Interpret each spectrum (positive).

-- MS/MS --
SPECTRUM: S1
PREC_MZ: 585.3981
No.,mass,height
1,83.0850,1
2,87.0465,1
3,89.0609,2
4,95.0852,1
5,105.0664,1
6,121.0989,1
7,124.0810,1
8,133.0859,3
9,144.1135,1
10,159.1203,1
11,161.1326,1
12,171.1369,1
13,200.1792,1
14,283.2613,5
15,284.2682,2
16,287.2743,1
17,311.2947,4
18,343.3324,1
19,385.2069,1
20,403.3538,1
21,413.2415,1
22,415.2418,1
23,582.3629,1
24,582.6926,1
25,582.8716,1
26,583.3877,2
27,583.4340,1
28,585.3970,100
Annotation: Tentatively CCCCCCCCCCCCCCCCCC(=O)OCCOCCOCCOCCOCCOCC(=O)O or a related isomer (C30H58O9, [M+Na]+). This scan alone may not settle the call. (p = 0.65). tR 396 s.
Annotated peaks: 83.0850: C6H11+ | 95.0852: C7H11+ | 133.0859: C6H13O3+ | 161.1326: C12H17+ | 171.1369: C10H19O2+ | 283.2613: C18H35O2+ | 287.2743: C21H35+ | 311.2947: C20H39O2+ | 403.3538: C25H48NaO2+ | 585.3970: C30H58NaO9+ (precursor)
Ranked candidates for C30H58O9 [M+Na]+: CCCCCCCCCCCCCCCCCC(=O)OCCOCCOCCOCCOCCOCC(=O)O: 0.65 | something else: 0.35

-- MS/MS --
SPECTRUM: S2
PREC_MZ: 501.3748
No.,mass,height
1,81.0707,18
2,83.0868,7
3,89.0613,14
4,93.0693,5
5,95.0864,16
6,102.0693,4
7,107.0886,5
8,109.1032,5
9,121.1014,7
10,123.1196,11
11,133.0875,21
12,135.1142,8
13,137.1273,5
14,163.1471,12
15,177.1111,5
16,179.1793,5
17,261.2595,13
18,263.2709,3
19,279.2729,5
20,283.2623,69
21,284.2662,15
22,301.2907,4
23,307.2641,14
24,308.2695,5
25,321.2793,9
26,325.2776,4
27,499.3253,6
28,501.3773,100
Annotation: Tentatively 3,6,9,12,15,18-Hexaoxadotriacontan-1-ol, CCCCCCCCCCCCCCOCCOCCOCCOCCOCCOCCO or a related isomer (C26H54O7, [M+Na]+). Class: Organooxygen compounds. This ion alone may not settle the call. (p = 0.55). tR 364 s.
Annotated peaks: 81.0707: C6H9+ | 93.0693: C7H9+ | 95.0864: C7H11+ | 121.1014: C9H13+ | 163.1471: C12H19+ | 179.1793: C13H23+ | 283.2623: C18H35O2+ | 501.3773: C26H54NaO7+ (precursor)

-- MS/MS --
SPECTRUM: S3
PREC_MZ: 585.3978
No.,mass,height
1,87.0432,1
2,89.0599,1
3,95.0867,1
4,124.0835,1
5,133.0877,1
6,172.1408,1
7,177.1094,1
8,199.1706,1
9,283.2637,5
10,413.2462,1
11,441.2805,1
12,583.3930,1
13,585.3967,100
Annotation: Tentatively CCCCCCCCCCCCCCCCCC(=O)OCCOCCOCCOCCOCCOCC(=O)O or a related isomer (C30H58O9, [M+Na]+). Class: Carboxylic acids and derivatives. This scan alone may not settle the call. (p = 0.66). tR 395 s.
Annotated peaks: 87.0432: C4H7O2+ | 89.0599: C4H9O2+ | 283.2637: C18H35O2+ | 441.2805: C22H42NaO7+
Ranked candidates for C30H58O9 [M+Na]+: CCCCCCCCCCCCCCCCCC(=O)OCCOCCOCCOCCOCCOCC(=O)O: 0.66 | something else: 0.34

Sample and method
Species: Homo sapiens
Acquired on: maXis
Extract: 90% ethanol
Material: feces (swab extract)
Method: RP C18 LC-MS/MS positive, maXis qTOF
Project: AMG 500 antibiotics 09222016
